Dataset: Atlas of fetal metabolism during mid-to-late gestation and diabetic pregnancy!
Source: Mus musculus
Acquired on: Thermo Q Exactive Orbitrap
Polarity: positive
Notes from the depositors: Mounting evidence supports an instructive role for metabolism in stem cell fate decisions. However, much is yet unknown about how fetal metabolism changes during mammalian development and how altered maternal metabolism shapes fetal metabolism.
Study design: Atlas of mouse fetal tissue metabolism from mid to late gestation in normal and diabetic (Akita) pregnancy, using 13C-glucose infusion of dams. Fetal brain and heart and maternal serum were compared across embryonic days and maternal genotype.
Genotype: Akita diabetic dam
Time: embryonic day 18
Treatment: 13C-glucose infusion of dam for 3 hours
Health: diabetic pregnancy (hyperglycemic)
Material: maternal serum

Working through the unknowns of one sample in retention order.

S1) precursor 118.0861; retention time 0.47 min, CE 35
>30%: 74.0609 [C3H8NO+]
10-30%: 57.0884 58.8974 101.0154
Best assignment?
Ion formula probably C5H12NO2+.

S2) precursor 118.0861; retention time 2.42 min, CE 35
>30%: 74.0605 [C3H8NO+] 102.0828
10-30%: 58.0659 [C3H8N+] 76.0762 [C3H10NO+] 102.0555 [C4H8NO2+]
What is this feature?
Ion formula probably C5H12NO2+.

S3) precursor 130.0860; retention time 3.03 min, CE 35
>30%: 86.0967 [C5H12N+] 114.0914
10-30%: 69.0705 [C5H9+] 71.0857 [C5H11+] 86.0605 [C4H8NO+] 97.0652 105.1321 115.0758 116.0018
Which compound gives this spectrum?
Ion formula probably C6H12NO2+. The spectrum may be mixed.
